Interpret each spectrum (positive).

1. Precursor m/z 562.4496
83.0860 = 57 <C6H11+>, 85.1013 = 142 <C6H13+>, 97.1012 = 87 <C7H13+>, 105.0005 = 1000 <C3H5O2S+>, 111.1169 = 72 <C8H15+>, 123.0108 = 110 <C3H7O3S+>, 273.1883 = 48 <C15H29O2S+>, 291.1994 = 39, 345.2102 = 167, 531.4061 = 112 <C30H59O5S+ loss of CH5N>
Call: Ion C31H64NO5S+, likely [M+NH4]+ of C31H60O5S; structure open. Likely class: Carboxylic acids and derivatives. Estimated probability 0.84. RT = 10.5 min

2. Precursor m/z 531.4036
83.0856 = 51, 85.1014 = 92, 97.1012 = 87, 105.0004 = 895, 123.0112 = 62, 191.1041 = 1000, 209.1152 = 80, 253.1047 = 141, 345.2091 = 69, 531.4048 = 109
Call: Low-mass fragments fit 97.1012 C7H13+, 85.1014 C6H13+, 83.0856 C6H11+. No confident formula. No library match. RT = 10.5 min

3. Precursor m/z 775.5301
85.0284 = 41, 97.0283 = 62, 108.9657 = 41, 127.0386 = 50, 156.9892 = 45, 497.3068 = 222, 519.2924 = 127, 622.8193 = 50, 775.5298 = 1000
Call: Low-mass fragments fit 127.0386 C6H7O3+, 97.0283 C5H5O2+, 85.0284 C4H5O2+. No confident formula. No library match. RT = 10.9 min

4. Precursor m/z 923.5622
537.2264 = 1000, 541.5126 = 32, 581.1937 = 35, 613.2447 = 102 <C37H36NNaO6+•>, 645.2723 = 149, 711.8531 = 36, 923.5588 = 142 <precursor>
Call: Ion C56H76N4NaO6+, likely [M+Na]+ of C56H76N4O6; structure open. This ion alone may not settle the call. Estimated probability 0.72. RT = 11.2 min

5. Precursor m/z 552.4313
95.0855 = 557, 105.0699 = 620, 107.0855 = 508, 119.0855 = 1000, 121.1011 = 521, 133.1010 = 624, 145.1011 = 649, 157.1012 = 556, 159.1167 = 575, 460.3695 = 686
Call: Low-mass fragments fit 159.1167 C12H15+, 157.1012 C12H13+, 145.1011 C11H13+, 133.1010 C10H13+, 119.0855 C9H11+, 107.0855 C8H11+, 105.0699 C8H9+, 95.0855 C7H11+. Formula candidates: C38H54N3+ (100% of fragment height). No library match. RT = 11.2 min

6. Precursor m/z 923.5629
537.2258 = 1000, 613.2417 = 121 <C35H34N4NaO5+>, 645.2694 = 222, 923.5649 = 143 <precursor>
Call: Ion C56H76N4NaO6+, likely [M+Na]+ of C56H76N4O6; structure open. Likely class: Tetrapyrroles and derivatives. This ion alone may not settle the call. Estimated probability 0.83. RT = 11.3 min

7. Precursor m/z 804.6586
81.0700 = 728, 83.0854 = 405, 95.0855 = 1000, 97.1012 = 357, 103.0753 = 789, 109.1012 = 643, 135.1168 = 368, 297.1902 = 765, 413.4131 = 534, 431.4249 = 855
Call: Low-mass fragments fit 135.1168 C10H15+, 109.1012 C8H13+, 103.0753 C5H11O2+, 97.1012 C7H13+, 95.0855 C7H11+, 83.0854 C6H11+, 81.0700 C6H9+. No confident formula. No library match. RT = 11.3 min

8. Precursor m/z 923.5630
537.2256 = 1000, 581.2155 = 39, 613.2423 = 101 <C35H34N4NaO5+>, 645.2709 = 316, 923.5605 = 218 <precursor>
Call: Ion C56H76N4NaO6+, likely [M+Na]+ of C56H76N4O6; structure open. Likely class: Tetrapyrroles and derivatives. This ion alone may not settle the call. Estimated probability 0.86. RT = 11.4 min

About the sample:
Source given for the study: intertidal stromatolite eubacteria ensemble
Mass spectrometer: Q Exactive
Preparation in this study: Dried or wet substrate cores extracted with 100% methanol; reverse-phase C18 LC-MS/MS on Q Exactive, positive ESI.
Core depth: middle
Extract: methanol (100%)
Setting: Middle of pool
Method: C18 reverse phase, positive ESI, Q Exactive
Time: day 2
Material: stromatolite substrate core
Study: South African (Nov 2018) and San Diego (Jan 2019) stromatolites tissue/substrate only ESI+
